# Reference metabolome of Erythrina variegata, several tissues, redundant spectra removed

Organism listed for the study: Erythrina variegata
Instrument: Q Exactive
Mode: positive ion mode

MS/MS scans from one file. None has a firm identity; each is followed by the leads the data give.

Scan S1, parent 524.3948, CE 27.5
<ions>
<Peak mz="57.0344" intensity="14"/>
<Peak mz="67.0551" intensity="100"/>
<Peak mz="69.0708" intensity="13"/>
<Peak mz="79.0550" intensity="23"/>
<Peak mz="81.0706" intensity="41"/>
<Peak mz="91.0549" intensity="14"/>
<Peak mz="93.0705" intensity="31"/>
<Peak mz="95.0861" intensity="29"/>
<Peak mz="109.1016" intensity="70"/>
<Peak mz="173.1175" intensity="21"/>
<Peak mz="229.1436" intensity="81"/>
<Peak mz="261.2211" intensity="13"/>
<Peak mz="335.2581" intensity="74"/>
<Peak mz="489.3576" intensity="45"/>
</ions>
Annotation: Best ion formula, uncertain: C30H54NO6+.
Peaks:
57.0344: C3H5O+
67.0551: C5H7+
69.0708: C5H9+
79.0550: C6H7+
81.0706: C6H9+
91.0549: C7H7+
93.0705: C7H9+
95.0861: C7H11+
109.1016: C8H13+
173.1175: C9H17O3+
229.1436: C12H21O4+
261.2211: C18H29O+
335.2581: C21H35O3+
489.3576: C30H49O5+ loss of H2O + NH3

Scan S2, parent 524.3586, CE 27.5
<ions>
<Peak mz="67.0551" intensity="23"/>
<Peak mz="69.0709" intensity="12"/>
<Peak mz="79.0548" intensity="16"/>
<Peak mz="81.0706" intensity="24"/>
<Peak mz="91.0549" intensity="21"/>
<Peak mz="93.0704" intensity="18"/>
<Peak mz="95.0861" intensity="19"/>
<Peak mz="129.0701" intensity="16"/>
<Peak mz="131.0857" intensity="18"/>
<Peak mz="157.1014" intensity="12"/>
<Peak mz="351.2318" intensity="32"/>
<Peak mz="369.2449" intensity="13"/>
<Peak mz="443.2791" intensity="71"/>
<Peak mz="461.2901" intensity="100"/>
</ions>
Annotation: Best ion formula, uncertain: C29H50NO7+. Confidence 0.76.
Peaks:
67.0551: C5H7+
69.0709: C5H9+
79.0548: C6H7+
81.0706: C6H9+
91.0549: C7H7+
93.0704: C7H9+
95.0861: C7H11+
129.0701: C10H9+
131.0857: C10H11+
157.1014: C12H13+
443.2791: C27H39O5+ loss of C2H11NO2
461.2901: C27H41O6+ loss of C2H9NO

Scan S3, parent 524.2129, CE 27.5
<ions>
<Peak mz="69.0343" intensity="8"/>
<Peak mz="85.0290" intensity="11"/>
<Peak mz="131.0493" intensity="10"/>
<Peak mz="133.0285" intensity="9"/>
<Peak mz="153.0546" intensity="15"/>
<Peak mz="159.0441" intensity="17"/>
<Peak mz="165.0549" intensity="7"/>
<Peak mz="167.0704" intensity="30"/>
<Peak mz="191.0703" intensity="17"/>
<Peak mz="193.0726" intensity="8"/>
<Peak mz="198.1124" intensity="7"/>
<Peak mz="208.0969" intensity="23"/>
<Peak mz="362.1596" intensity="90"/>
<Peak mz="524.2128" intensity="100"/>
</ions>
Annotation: C25H34NO11+; most likely C25H33NO11 as [M+H]+. No structure assigned. Confidence 0.81.
Peaks:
69.0343: C4H5O+
85.0290: C4H5O2+
131.0493: C9H7O+
133.0285: C8H5O2+
153.0546: C8H9O3+
159.0441: C10H7O2+
165.0549: C9H9O3+
167.0704: C9H11O3+
191.0703: C11H11O3+
198.1124: C10H16NO3+
208.0969: C11H14NO3+
362.1596: C19H24NO6+
524.2128: C25H34NO11+ precursor

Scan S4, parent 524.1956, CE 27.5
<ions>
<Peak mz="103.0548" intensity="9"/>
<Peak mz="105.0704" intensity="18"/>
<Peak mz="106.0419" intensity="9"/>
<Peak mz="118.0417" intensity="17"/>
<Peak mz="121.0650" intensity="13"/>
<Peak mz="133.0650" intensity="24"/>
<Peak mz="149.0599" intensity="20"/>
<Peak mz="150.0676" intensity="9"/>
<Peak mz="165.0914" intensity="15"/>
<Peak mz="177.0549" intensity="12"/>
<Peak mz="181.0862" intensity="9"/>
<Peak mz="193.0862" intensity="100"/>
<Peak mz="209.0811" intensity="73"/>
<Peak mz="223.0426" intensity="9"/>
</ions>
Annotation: Best ion formula, uncertain: C25H34NO9S+. Confidence 0.63.
Peaks:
103.0548: C8H7+
105.0704: C8H9+
118.0417: C8H6O+•
121.0650: C8H9O+
133.0650: C9H9O+
149.0599: C9H9O2+
165.0914: C10H13O2+
177.0549: C10H9O3+
181.0862: C10H13O3+
193.0862: C11H13O3+
209.0811: C11H13O4+
223.0426: C11H11O3S+

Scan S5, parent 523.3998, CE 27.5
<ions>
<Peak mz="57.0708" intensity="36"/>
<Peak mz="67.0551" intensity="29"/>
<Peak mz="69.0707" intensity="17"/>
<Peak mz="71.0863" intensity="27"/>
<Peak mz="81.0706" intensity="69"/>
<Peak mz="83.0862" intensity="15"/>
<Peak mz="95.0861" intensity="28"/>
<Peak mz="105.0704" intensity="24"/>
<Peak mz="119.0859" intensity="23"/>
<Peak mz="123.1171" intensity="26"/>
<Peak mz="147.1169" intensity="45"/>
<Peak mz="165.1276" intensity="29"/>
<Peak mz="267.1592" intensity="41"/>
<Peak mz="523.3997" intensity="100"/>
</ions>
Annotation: Candidate ion formulas, none certain: C31H55O6+, score 0.66. Top candidate: [M+H]+ of C31H54O6. If C31H55O6+: main product ions: 267.1592 C15H23O4+, 165.1276 C11H17O+, 147.1169 C11H15+, 123.1171 C9H15+, 119.0859 C9H11+, 105.0704 C8H9+, 95.0861 C7H11+, 83.0862 C6H11+, 81.0706 C6H9+, 71.0863 C5H11+, 69.0707 C5H9+, 67.0551 C5H7+, 57.0708 C4H9+.

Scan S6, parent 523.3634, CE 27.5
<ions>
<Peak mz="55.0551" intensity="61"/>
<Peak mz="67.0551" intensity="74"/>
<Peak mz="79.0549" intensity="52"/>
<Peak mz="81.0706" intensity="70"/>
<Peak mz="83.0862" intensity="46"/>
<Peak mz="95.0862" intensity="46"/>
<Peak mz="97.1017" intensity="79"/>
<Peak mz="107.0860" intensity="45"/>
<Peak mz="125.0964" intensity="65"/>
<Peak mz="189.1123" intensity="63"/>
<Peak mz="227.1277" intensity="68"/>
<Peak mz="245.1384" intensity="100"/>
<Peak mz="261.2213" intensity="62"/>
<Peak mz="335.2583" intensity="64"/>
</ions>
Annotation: Best ion formula, uncertain: C30H51O7+.
Peaks:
55.0551: C4H7+
67.0551: C5H7+
79.0549: C6H7+
81.0706: C6H9+
83.0862: C6H11+
95.0862: C7H11+
97.1017: C7H13+
107.0860: C8H11+
125.0964: C8H13O+
189.1123: C9H17O4+
227.1277: C12H19O4+
245.1384: C12H21O5+
261.2213: C18H29O+
335.2583: C21H35O3+

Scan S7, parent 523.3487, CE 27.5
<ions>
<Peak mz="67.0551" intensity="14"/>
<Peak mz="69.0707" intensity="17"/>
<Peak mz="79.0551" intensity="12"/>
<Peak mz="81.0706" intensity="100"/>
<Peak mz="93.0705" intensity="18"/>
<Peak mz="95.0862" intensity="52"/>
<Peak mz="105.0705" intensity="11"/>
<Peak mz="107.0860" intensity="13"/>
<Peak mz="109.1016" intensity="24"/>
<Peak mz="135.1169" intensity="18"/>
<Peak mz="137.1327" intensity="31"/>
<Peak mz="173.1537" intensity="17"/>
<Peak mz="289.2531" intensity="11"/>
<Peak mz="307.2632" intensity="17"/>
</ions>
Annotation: By mass alone: 173.1537 C10H21O2+, 137.1327 C10H17+, 135.1169 C10H15+, 109.1016 C8H13+, 107.0860 C8H11+, 105.0705 C8H9+, 95.0862 C7H11+, 93.0705 C7H9+, 81.0706 C6H9+. Candidate ion formulas, none certain: C27H47N4O6+, score 0.15.

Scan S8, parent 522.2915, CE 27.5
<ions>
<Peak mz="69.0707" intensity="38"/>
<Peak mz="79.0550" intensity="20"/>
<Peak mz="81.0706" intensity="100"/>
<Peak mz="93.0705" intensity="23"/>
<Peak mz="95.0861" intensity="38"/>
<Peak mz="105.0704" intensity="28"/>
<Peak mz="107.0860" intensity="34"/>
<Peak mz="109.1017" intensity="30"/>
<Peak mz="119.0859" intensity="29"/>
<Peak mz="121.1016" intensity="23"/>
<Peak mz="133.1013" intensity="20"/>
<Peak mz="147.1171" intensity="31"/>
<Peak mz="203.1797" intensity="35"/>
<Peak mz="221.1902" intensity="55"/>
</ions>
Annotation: By mass alone: 147.1171 C11H15+, 133.1013 C10H13+, 121.1016 C9H13+, 119.0859 C9H11+, 109.1017 C8H13+, 107.0860 C8H11+, 105.0704 C8H9+, 95.0861 C7H11+, 93.0705 C7H9+, 81.0706 C6H9+, 79.0550 C6H7+.

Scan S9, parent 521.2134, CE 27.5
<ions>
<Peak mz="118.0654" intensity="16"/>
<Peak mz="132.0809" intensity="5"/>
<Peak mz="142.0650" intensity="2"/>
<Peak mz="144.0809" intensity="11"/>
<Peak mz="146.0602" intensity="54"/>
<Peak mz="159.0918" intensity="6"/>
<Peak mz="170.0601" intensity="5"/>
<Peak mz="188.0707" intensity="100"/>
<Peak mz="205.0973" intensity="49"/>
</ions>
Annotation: Candidate ion formulas, none certain: C25H33N2O10+, score 0.57; C26H37N2O5S2+, score 0.10. If C25H33N2O10+: fragments: 205.0973 C11H13N2O2+, 188.0707 C11H10NO2+, 170.0601 C11H8NO+, 159.0918 C10H11N2+, 146.0602 C9H8NO+, 144.0809 C10H10N+, 132.0809 C9H10N+, 118.0654 C8H8N+.

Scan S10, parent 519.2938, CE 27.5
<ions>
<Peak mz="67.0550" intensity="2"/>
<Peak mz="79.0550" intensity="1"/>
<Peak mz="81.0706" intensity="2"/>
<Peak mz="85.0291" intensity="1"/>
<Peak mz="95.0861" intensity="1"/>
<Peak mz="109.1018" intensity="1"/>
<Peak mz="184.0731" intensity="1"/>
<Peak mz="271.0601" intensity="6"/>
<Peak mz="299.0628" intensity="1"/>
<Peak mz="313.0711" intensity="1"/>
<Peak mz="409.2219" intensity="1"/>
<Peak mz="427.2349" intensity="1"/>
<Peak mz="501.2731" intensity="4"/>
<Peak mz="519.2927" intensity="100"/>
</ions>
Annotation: By mass alone: 109.1018 C8H13+, 95.0861 C7H11+, 85.0291 C4H5O2+, 81.0706 C6H9+, 79.0550 C6H7+.

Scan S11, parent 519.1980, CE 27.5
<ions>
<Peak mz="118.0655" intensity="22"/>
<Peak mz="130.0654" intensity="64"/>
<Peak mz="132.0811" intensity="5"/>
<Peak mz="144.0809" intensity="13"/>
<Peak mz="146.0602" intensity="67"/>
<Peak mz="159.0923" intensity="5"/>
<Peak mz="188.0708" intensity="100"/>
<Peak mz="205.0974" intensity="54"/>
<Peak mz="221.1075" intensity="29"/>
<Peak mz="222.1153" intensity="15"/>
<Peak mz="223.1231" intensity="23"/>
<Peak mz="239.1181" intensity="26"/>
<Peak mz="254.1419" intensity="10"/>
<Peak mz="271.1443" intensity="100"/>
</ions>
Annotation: Best ion formula, uncertain: C25H31N2O10+. Likely class: Carboxylic acids and derivatives. Confidence 0.82.
Peaks:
118.0655: C8H8N+
130.0654: C9H8N+
132.0811: C9H10N+
144.0809: C10H10N+
146.0602: C9H8NO+
159.0923: C10H11N2+
188.0708: C11H10NO2+
205.0974: C11H13N2O2+
221.1075: C15H13N2+
222.1153: C15H14N2+•
223.1231: C15H15N2+
239.1181: C15H15N2O+
271.1443: C16H19N2O2+

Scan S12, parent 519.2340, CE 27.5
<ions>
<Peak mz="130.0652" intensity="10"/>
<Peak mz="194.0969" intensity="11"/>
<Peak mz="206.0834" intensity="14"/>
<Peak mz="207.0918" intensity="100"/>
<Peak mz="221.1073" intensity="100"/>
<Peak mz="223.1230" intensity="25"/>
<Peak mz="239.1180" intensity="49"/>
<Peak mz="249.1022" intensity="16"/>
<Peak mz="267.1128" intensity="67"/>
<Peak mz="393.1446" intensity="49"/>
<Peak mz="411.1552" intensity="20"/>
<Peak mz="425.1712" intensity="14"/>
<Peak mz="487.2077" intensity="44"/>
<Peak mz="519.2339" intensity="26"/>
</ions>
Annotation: Mass differences fit CH4O to 487.2077. By mass alone: 130.0652 C9H8N+.

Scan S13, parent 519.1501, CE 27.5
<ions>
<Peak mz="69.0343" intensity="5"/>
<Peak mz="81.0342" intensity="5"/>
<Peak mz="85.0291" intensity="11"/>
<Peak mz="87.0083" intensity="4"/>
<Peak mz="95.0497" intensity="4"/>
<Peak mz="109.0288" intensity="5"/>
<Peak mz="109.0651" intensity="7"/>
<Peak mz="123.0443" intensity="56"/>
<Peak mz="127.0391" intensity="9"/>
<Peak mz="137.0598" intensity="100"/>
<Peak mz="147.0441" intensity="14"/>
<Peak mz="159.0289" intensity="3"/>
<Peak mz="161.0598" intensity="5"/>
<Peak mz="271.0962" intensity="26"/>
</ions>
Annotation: Tentatively 6'-Malonyl-3-Glu Medicarpin (NMR), COc1ccc2c(c1)OC1c3ccc(OC4OC(COC(=O)CC(=O)O)C(O)C(O)C4O)cc3OCC21 or a related isomer (C25H26O12, [M+H]+). Likely class: Isoflavonoids. Confidence 0.59.
Peaks:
69.0343: C4H5O+
81.0342: C5H5O+
85.0291: C4H5O2+
109.0288: C6H5O2+
109.0651: C7H9O+
123.0443: C7H7O2+
127.0391: C6H7O3+
137.0598: C8H9O2+
147.0441: C9H7O2+
161.0598: C10H9O2+
271.0962: C16H15O4+
Possible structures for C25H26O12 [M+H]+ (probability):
6'-Malonyl-3-Glu Medicarpin (NMR), COc1ccc2c(c1)OC1c3ccc(OC4OC(COC(=O)CC(=O)O)C(O)C(O)C4O)cc3OCC21 (0.59)
COc1ccc2c(c1)OCC1c3ccc(OC4OC(COC(=O)CC(=O)O)C(O)C(O)C4O)cc3OC21 (in silico) (0.06)
not listed (0.35)

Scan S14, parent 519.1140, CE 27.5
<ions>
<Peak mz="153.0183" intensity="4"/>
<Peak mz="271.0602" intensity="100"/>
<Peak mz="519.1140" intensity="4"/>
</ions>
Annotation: [M+H]+ of C24H22O13; probably O=C(O)CC(=O)OCC1OC(Oc2cc(O)c3c(=O)cc(-c4ccc(O)cc4)oc3c2)C(O)C(O)C1O or a near isomer. Confidence 0.84.
Peaks:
271.0602: C15H11O5+
519.1140: C24H23O13+ precursor

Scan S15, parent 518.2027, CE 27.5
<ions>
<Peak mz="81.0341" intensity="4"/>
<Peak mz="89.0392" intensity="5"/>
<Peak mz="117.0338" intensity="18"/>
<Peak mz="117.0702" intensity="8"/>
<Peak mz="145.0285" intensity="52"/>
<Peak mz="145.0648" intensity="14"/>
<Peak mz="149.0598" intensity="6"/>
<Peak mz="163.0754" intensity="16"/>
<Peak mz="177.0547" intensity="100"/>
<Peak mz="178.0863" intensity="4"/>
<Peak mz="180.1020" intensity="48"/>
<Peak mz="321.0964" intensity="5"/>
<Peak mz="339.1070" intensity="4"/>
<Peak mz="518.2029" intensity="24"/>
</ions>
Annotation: C26H32NO10+; most likely C26H31NO10 as [M+H]+. No structure assigned. Confidence 0.81.
Peaks:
81.0341: C5H5O+
89.0392: C7H5+
117.0338: C8H5O+
117.0702: C9H9+
145.0285: C9H5O2+
145.0648: C10H9O+
149.0598: C9H9O2+
163.0754: C10H11O2+
177.0547: C10H9O3+
178.0863: C10H12NO2+
180.1020: C10H14NO2+
321.0964: C16H17O7+
339.1070: C16H19O8+
518.2029: C26H32NO10+ precursor

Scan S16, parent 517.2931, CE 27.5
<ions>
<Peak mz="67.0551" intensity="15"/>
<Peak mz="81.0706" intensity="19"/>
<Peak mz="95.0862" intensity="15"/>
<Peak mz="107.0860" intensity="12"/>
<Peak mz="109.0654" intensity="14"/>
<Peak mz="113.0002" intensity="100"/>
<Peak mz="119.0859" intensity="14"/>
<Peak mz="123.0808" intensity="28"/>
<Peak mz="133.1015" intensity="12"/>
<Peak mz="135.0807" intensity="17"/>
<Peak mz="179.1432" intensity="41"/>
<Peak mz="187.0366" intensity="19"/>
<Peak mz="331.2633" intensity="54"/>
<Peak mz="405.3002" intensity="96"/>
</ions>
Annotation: Best ion formula, uncertain: C26H46O8P+. Confidence 0.67.
Peaks:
67.0551: C5H7+
81.0706: C6H9+
95.0862: C7H11+
107.0860: C8H11+
109.0654: C7H9O+
113.0002: CH6O4P+
119.0859: C9H11+
123.0808: C8H11O+
133.1015: C10H13+
135.0807: C9H11O+
179.1432: C12H19O+
187.0366: C4H12O6P+
331.2633: C22H35O2+
405.3002: C25H41O4+

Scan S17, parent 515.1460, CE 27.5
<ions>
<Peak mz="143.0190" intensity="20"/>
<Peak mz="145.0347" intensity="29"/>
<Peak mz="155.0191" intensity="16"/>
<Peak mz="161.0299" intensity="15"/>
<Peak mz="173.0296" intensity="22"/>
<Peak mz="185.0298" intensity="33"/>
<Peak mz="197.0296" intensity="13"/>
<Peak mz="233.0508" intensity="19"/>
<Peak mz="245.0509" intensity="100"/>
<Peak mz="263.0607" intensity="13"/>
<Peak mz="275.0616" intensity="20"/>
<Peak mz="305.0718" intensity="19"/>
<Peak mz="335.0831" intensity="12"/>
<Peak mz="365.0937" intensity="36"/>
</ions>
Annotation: Mass differences fit C6H12O6 to 335.0831. Candidate ion formulas, none certain: C23H28N2NaO8S+, score 0.50. Top candidate: [M+Na]+ of C23H28N2O8S. If C23H28N2NaO8S+: fragment formulas: 365.0937 C18H18N2NaO3S+, 335.0831 C17H16N2NaO2S+, 305.0718 C16H14N2NaOS+, 197.0296 C5H9O8+, 185.0298 C4H9O8+, 173.0296 C3H9O8+, 155.0191 C3H7O7+, 143.0190 C2H7O7+.

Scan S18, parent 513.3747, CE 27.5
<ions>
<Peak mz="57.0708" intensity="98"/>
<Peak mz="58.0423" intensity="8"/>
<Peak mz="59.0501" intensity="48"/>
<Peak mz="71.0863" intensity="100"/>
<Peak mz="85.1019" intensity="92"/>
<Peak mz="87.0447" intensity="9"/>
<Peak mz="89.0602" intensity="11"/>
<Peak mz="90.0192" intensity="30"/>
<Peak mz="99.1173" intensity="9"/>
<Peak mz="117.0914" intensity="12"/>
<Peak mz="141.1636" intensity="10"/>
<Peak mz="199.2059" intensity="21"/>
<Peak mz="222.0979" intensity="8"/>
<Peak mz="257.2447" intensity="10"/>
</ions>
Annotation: By mass alone: 141.1636 C10H21+, 117.0914 C6H13O2+, 99.1173 C7H15+, 89.0602 C4H9O2+, 87.0447 C4H7O2+, 85.1019 C6H13+.

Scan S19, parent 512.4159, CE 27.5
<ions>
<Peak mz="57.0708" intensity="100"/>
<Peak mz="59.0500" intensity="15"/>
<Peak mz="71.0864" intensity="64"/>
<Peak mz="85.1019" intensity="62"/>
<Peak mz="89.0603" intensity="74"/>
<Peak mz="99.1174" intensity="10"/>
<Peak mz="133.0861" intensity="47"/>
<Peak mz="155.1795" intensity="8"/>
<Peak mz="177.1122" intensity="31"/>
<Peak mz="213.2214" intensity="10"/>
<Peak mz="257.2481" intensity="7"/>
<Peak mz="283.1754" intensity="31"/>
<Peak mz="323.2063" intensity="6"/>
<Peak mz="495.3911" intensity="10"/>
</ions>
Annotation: Tentatively Dodecylheptaglycol, CCCCCCCCCCCCOCCOCCOCCOCCOCCOCCOCCO or a related isomer (C26H54O8, [M+NH4]+). Likely class: Organooxygen compounds. Confidence 0.52.
Peaks:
57.0708: C4H9+
59.0500: C3H7O+
71.0864: C5H11+
85.1019: C6H13+
89.0603: C4H9O2+
99.1174: C7H15+
133.0861: C6H13O3+
155.1795: C11H23+
177.1122: C8H17O4+
213.2214: C14H29O+
257.2481: C16H33O2+
283.1754: C12H27O7+
495.3911: C26H55O8+ loss of NH3
Possible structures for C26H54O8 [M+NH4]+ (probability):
Dodecylheptaglycol, CCCCCCCCCCCCOCCOCCOCCOCCOCCOCCOCCO (0.52)
not listed (0.48)

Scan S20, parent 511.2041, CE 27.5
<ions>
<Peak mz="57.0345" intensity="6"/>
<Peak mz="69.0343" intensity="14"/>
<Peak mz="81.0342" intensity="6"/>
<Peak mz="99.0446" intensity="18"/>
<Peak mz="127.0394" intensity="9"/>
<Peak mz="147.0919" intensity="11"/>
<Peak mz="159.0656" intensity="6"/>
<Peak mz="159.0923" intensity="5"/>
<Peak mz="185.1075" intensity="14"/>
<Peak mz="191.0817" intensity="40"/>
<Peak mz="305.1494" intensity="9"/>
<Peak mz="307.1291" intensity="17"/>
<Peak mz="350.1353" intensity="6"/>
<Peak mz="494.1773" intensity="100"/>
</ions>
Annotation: Mass differences fit NH3 to 494.1773. By mass alone: 159.0923 C10H11N2+, 159.0656 C7H11O4+, 147.0919 C9H11N2+, 127.0394 C6H7O3+, 99.0446 C5H7O2+, 81.0342 C5H5O+. Candidate ion formulas, none certain: C22H31N4O10+, score 0.47; C23H35N4O5S2+, score 0.26; C25H30F3N2O6+, score 0.17.

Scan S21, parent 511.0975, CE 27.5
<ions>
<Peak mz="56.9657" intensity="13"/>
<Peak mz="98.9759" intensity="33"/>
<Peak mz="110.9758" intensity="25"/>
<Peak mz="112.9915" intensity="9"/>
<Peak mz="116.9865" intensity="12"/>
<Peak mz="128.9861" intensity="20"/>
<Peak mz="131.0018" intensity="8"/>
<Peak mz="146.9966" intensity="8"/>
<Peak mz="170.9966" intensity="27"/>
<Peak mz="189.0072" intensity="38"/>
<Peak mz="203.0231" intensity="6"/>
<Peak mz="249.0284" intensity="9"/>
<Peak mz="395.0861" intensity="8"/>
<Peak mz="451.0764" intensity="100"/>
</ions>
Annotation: Mass differences fit C2H4O2 to 451.0764. Candidate ion formulas, none certain: C15H29O15P2+, score 0.28.

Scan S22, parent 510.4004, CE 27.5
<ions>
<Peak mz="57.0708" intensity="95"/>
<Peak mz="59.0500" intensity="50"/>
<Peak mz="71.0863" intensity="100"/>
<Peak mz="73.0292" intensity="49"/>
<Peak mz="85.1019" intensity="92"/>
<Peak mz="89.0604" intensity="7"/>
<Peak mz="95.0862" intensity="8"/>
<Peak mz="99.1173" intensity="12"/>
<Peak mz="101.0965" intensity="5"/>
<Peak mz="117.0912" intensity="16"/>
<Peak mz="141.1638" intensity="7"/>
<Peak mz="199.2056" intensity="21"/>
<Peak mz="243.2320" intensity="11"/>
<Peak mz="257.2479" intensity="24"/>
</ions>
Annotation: C26H56NO8+; most likely C26H52O8 as [M+NH4]+. No structure assigned. Confidence 0.74.
Peaks:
57.0708: C4H9+
59.0500: C3H7O+
71.0863: C5H11+
73.0292: C3H5O2+
85.1019: C6H13+
89.0604: C4H9O2+
95.0862: C7H11+
99.1173: C7H15+
101.0965: C6H13O+
117.0912: C6H13O2+
141.1638: C10H21+
199.2056: C13H27O+
243.2320: C15H31O2+
257.2479: C16H33O2+

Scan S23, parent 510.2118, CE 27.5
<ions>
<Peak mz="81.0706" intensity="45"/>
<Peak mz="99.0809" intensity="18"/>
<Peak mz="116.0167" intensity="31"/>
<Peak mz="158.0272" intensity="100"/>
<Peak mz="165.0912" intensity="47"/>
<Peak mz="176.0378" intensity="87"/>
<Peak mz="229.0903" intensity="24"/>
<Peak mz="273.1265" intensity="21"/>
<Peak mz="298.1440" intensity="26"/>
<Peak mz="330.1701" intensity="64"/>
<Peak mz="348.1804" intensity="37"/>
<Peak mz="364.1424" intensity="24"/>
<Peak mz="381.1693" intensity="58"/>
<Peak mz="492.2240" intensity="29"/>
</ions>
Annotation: Mass differences fit C5H7NO3 to 381.1693. By mass alone: 99.0809 C6H11O+, 81.0706 C6H9+.

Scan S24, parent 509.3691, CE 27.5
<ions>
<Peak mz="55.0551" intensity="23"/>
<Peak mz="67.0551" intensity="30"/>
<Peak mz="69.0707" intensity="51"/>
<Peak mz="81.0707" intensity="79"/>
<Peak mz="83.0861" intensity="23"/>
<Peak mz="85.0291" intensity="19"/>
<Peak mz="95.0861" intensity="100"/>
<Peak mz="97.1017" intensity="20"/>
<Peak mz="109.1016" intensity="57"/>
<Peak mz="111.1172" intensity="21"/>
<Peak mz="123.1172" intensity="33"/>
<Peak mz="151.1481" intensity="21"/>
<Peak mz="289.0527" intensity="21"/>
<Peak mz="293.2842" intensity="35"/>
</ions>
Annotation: Best ion formula, uncertain: C26H53O9+. Confidence 0.58.
Peaks:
55.0551: C4H7+
67.0551: C5H7+
69.0707: C5H9+
81.0707: C6H9+
83.0861: C6H11+
85.0291: C4H5O2+
95.0861: C7H11+
97.1017: C7H13+
109.1016: C8H13+
111.1172: C8H15+
123.1172: C9H15+
151.1481: C11H19+

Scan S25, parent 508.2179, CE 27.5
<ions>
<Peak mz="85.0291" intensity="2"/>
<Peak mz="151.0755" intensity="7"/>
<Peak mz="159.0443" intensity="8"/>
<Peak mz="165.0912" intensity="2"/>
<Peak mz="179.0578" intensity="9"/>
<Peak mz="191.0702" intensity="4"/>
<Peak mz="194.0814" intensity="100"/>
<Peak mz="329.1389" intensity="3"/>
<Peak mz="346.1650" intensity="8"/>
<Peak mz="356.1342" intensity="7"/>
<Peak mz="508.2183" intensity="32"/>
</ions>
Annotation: Candidate ion formulas, none certain: C25H34NO10+, score 0.89. If C25H34NO10+: peaks explained: 356.1342 C16H22NO8+, 346.1650 C19H24NO5+, 194.0814 C10H12NO3+, 159.0443 C10H7O2+, 151.0755 C9H11O2+.

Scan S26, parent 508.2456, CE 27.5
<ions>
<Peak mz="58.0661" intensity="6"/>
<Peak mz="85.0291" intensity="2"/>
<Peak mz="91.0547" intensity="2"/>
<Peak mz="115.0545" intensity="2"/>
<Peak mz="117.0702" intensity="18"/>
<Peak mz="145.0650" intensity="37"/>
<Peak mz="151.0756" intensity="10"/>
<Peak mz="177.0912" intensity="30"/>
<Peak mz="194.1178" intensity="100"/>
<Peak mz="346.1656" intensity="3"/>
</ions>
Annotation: By mass alone: 117.0702 C9H9+. Candidate ion formulas, none certain: C26H39NO7P+, score 0.34.

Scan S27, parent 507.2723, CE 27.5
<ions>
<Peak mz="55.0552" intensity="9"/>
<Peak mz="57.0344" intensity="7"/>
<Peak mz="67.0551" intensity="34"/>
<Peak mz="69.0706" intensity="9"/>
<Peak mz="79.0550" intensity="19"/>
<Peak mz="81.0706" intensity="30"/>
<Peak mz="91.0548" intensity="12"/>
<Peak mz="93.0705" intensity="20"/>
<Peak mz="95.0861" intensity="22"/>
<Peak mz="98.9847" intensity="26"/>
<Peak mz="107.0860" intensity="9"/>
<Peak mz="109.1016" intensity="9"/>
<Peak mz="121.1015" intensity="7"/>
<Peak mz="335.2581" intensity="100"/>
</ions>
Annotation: Probably LPG 18:3, C24H43O9P, as [M+H]+. Confidence 0.90.
Peaks:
55.0552: C4H7+
57.0344: C3H5O+
67.0551: C5H7+
69.0706: C5H9+
79.0550: C6H7+
81.0706: C6H9+
91.0548: C7H7+
93.0705: C7H9+
95.0861: C7H11+
98.9847: H4O4P+
107.0860: C8H11+
109.1016: C8H13+
121.1015: C9H13+
335.2581: C21H35O3+

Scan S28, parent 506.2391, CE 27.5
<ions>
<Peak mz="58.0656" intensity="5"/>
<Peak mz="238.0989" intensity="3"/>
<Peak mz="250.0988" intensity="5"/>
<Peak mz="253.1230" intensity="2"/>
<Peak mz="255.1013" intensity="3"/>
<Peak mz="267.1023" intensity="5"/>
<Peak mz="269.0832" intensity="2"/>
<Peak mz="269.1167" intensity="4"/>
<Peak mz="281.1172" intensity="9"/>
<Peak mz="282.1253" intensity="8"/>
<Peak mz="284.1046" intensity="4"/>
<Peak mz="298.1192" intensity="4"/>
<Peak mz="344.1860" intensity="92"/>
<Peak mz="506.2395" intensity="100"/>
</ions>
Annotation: Mass differences fit C6H10O5 to 344.1860. Candidate ion formulas, none certain: C26H36NO9+, score 0.75. If C26H36NO9+: peaks explained: 344.1860 C20H26NO4+, 281.1172 C18H17O3+, 267.1023 C17H15O3+.

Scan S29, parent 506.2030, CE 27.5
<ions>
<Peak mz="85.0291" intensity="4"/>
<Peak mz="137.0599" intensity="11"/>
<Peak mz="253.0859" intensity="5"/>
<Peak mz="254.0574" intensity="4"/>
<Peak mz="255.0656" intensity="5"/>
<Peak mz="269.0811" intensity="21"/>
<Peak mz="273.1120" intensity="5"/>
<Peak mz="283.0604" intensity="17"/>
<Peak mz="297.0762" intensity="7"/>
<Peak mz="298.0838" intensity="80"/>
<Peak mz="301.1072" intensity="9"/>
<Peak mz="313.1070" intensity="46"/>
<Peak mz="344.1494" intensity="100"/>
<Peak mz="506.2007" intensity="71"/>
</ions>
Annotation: Best ion formula, uncertain: C25H32NO10+. Confidence 0.57.
Peaks:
85.0291: C4H5O2+
137.0599: C8H9O2+
253.0859: C16H13O3+
255.0656: C15H11O4+
269.0811: C16H13O4+
273.1120: C16H17O4+
283.0604: C16H11O5+
297.0762: C17H13O5+
298.0838: C17H14O5+•
301.1072: C17H17O5+
313.1070: C18H17O5+
344.1494: C19H22NO5+
506.2007: C25H32NO10+ precursor
